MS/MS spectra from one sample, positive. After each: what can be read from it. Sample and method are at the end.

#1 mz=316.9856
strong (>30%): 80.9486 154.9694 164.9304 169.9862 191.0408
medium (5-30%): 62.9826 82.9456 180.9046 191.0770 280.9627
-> Reads as inorganic or metal-containing ion. It comes off at 18 s.

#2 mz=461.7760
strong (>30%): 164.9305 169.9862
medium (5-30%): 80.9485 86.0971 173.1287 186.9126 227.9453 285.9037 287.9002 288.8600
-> Reads as inorganic or metal-containing ion. It comes off at 19 s.

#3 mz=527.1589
strong (>30%): 527.1593 [C18H32NaO16+ precursor]
medium (5-30%): 164.9311 347.0952 [C12H20NaO10+] 365.1062 [C12H22NaO11+]
weak (<5%): 134.0879 142.9482 186.9120 203.0534 [C6H12NaO6+] 286.9902 [C6H7O13+] 288.8611
-> The ion is C18H32NaO16+. Likely class: Organooxygen compounds. It comes off at 23 s.

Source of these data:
Source: Mus musculus
Mass spectrometer: Q Exactive Plus
Study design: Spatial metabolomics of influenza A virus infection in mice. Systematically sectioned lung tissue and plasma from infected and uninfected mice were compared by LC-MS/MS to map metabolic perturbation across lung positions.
Treatment: influenza A virus infection
Method: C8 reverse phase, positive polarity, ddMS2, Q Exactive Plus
Material: lung tissue
Extract: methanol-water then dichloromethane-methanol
Latitude and longitude as deposited: 35.19 N, 97.44 W
Health: influenza
Dataset: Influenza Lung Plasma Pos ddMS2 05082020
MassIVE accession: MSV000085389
